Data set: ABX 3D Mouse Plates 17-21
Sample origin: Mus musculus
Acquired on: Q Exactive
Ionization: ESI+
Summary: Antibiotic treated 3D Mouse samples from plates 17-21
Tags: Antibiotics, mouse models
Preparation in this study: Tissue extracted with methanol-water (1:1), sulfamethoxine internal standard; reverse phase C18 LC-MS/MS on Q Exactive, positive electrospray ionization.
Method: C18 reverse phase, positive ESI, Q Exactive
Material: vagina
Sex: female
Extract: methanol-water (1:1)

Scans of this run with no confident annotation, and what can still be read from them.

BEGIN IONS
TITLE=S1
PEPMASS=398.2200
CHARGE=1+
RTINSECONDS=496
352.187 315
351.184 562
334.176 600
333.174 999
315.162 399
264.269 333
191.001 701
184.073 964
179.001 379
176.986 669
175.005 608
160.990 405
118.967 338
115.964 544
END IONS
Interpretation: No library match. Candidate ion formulas, none certain: C17H36NO7S+ 0.08.

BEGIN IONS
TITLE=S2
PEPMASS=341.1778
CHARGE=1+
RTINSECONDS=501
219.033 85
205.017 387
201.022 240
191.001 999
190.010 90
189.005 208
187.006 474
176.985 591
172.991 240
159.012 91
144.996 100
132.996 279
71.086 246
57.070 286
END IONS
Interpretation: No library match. No formula scored well. Small ions: 71.086 C5H11+, 57.070 C4H9+.

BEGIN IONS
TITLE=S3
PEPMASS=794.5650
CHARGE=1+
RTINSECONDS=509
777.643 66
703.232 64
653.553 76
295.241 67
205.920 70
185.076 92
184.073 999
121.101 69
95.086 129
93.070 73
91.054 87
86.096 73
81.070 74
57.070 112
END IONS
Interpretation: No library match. No formula scored well. Small ions: 121.101 C9H13+, 95.086 C7H11+, 93.070 C7H9+, 91.054 C7H7+, 86.096 C5H12N+, 81.070 C6H9+, 57.070 C4H9+.
